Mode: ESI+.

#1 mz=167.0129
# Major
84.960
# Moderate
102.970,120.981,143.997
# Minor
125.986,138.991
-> Likely inorganic or metal-containing ion. Eluted at 2.3 min.

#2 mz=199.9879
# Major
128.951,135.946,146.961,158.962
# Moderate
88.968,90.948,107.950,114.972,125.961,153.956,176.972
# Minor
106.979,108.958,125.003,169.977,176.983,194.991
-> Likely inorganic or metal-containing ion. Eluted at 2.4 min.

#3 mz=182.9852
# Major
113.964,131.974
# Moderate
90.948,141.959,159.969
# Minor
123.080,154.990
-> Likely inorganic or metal-containing ion. Eluted at 2.4 min.

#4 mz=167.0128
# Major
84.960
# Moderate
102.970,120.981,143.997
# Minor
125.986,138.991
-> Likely inorganic or metal-containing ion. Eluted at 2.8 min.

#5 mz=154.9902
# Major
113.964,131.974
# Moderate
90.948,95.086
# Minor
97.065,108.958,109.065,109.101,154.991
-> Reads as iron adduct ion (FeC4H7N2O+). Eluted at 2.9 min.

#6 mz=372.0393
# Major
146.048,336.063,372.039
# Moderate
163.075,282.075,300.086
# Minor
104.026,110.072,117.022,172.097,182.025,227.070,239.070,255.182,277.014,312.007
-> Neutral losses: HCl to 336.063. Fragments with one fitting formula: 110.072 C5H8N3+. Eluted at 3.0 min.

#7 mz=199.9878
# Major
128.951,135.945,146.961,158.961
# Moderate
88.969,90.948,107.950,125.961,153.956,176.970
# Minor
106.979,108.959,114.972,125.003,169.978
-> Likely inorganic or metal-containing ion. Eluted at 3.1 min.

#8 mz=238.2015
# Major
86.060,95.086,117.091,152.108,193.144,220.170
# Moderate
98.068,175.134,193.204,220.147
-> Tentative composition C11H28NO4+. A better scan would help confirm this. Eluted at 3.4 min.
Annotated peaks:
m/z 193.144 C9H21O4+
m/z 117.091 C6H13O2+
m/z 95.086 C7H11+

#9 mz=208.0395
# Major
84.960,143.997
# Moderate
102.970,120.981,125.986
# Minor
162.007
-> Reads as calcium adduct ion (CaC7H10N3O2+). Eluted at 3.4 min.

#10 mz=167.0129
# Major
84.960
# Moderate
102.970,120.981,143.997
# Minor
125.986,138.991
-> Likely inorganic or metal-containing ion. Eluted at 3.5 min.

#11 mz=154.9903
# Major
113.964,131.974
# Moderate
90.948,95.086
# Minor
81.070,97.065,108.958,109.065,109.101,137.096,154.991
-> Reads as iron adduct ion (FeC4H7N2O+). Eluted at 3.5 min.

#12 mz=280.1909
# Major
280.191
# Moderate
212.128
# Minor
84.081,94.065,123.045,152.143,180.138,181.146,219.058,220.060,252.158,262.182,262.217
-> Tentative composition C16H26NO3+. Eluted at 3.5 min.
Annotated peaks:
m/z 280.191 C16H26NO3+ (precursor)
m/z 212.128 C11H18NO3+
m/z 180.138 C11H18NO+
m/z 152.143 C10H18N+
m/z 123.045 C7H7O2+
m/z 94.065 C6H8N+
m/z 84.081 C5H10N+

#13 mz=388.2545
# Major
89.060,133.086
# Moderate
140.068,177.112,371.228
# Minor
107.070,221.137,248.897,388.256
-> Likely Octaethylene glycol, OCCOCCOCCOCCOCCOCCOCCOCCO (C16H34O9, [M+NH4]+). Class: Organooxygen compounds. Eluted at 3.6 min.
Possible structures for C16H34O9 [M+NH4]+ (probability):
Octaethylene glycol, OCCOCCOCCOCCOCCOCCOCCOCCO (90%)
something else (10%)
Annotated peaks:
m/z 388.256 C16H38NO9+ (precursor)
m/z 371.228 C16H35O9+
m/z 177.112 C8H17O4+ (piece *CCOCCOCCOCCO)
m/z 133.086 C6H13O3+ (piece *CCOCCOCCO)
m/z 89.060 C4H9O2+ (piece *CCOCCO)

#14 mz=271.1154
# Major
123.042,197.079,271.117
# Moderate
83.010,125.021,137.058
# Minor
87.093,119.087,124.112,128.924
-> Tentative composition C11H20NaO6+. Eluted at 3.6 min.
Annotated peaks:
m/z 271.117 C11H20NaO6+ (precursor)
m/z 197.079 C8H14NaO4+
m/z 137.058 C6H10NaO2+
m/z 125.021 C4H6NaO3+
m/z 123.042 C5H8NaO2+
m/z 83.010 C2H4NaO2+

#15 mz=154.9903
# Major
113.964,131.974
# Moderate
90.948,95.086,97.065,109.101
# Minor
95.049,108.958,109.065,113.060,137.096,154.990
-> Reads as iron adduct ion (FeC4H7N2O+). Eluted at 4.0 min.

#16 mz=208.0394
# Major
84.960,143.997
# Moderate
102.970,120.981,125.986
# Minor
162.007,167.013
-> Reads as calcium adduct ion (CaC7H10N3O2+). Eluted at 4.1 min.

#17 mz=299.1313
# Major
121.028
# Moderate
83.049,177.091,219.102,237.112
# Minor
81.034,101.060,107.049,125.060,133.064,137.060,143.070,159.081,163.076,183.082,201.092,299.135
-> Formula candidates: C15H23O4S+ (94% of fragment height). If right, neutral C15H22O4S, [M+H]+. Assuming C15H23O4S+: fragments: 237.112 C13H17O4+, 219.102 C13H15O3+, 201.092 C13H13O2+, 177.091 C11H13O2+, 143.070 C7H11O3+, 125.060 C7H9O2+, 121.028 C7H5O2+, 107.049 C7H7O+, 101.060 C5H9O2+, 83.049 C5H7O+, 81.034 C5H5O+. Eluted at 4.1 min.

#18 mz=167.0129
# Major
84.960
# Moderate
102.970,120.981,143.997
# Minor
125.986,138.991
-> Likely inorganic or metal-containing ion. Eluted at 4.2 min.

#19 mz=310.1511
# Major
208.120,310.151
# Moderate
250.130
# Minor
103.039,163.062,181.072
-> Tentative composition C13H20N5O4+. Eluted at 4.2 min.
Annotated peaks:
m/z 310.151 C13H20N5O4+ (precursor)
m/z 250.130 C11H16N5O2+
m/z 208.120 C9H14N5O+
m/z 181.072 C7H9N4O2+

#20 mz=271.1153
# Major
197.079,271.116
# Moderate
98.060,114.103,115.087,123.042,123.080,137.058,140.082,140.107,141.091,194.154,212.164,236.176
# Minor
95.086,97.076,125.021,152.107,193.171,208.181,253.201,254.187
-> Tentative composition C11H20NaO6+. A better scan would help confirm this. Eluted at 4.3 min.
Annotated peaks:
m/z 271.116 C11H20NaO6+ (precursor)
m/z 197.079 C8H14NaO4+
m/z 141.091 C8H13O2+
m/z 137.058 C6H10NaO2+
m/z 125.021 C4H6NaO3+
m/z 123.080 C8H11O+
m/z 123.042 C5H8NaO2+
m/z 95.086 C7H11+

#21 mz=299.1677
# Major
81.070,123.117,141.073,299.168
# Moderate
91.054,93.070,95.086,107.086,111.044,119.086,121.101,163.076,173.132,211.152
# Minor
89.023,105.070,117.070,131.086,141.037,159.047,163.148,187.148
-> Formula candidates: C16H27O3S+ (100% of fragment height). Assuming C16H27O3S+: fragment formulas: 211.152 C13H23S+, 187.148 C14H19+, 173.132 C13H17+, 163.148 C12H19+, 163.076 C10H11O2+, 159.047 C7H11O2S+, 141.073 C8H13S+, 141.037 C7H9OS+, 131.086 C10H11+, 123.117 C9H15+, 121.101 C9H13+, 119.086 C9H11+, 117.070 C9H9+, 111.044 C6H7O2+, 107.086 C8H11+, 105.070 C8H9+, 95.086 C7H11+, 93.070 C7H9+, 91.054 C7H7+, 89.023 C3H5O3+, 81.070 C6H9+. Eluted at 4.4 min.

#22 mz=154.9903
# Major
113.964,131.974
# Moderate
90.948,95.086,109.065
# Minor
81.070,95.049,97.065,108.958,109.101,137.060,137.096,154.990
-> Reads as iron adduct ion (FeC4H7N2O+). Eluted at 4.4 min.

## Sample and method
Source given for the study: environmental samples
Acquired on: Q Exactive
Setting: oxycline
Extract: solid phase extraction (PPL), methanol
Material: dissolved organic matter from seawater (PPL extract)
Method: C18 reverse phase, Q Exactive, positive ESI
Project: Lab ETNP 2017 and 2018
Keywords: DOM, marine metabolomes
